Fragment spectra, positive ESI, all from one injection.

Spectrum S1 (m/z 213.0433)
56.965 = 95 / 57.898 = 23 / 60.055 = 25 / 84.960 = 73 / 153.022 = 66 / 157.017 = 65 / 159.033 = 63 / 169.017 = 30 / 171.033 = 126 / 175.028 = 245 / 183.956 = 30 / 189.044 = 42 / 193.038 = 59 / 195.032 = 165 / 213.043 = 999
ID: Reads as calcium adduct ion (CaC8H13O4+). Confidence 0.94. tR 2.6 min.

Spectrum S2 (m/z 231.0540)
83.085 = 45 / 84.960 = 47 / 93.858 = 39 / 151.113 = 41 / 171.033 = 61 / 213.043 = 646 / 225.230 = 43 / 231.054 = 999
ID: Reads as metal adduct ion. A better scan would help confirm this. Confidence 0.93. tR 2.7 min.

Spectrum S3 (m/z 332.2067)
55.055 = 34 / 56.050 = 25 / 59.935 = 23 / 98.975 = 27 / 100.076 = 51 "C5H10NO+" / 101.060 = 81 "C5H9O2+" / 107.049 = 34 / 119.086 = 30 / 137.096 = 202 "C9H13O+" / 154.123 = 41 "C9H16NO+" / 172.133 = 57 "C9H18NO2+" / 236.165 = 104 "C14H22NO2+ loss of C2H8O4" / 241.086 = 48 / 254.256 = 31 / 272.186 = 999 "C14H26NO4+ loss of C2H4O2" / 273.189 = 103 / 332.207 = 852 "precursor"
ID: Ion C16H30NO6+, likely [M+H]+ of C16H29NO6; structure open. Confidence 0.78. tR 2.7 min.

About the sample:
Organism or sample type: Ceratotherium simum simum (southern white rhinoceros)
Instrument: Q Exactive
Latitude and longitude as deposited: 32.88 N, 117.23 W
Setting: zoo
Extract: methanol-water (1:1)
Method: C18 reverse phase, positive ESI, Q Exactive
Sex: female
Health: healthy
Material: feces
Dataset: SD Zoo - Rhino fecal samples 2019
Repository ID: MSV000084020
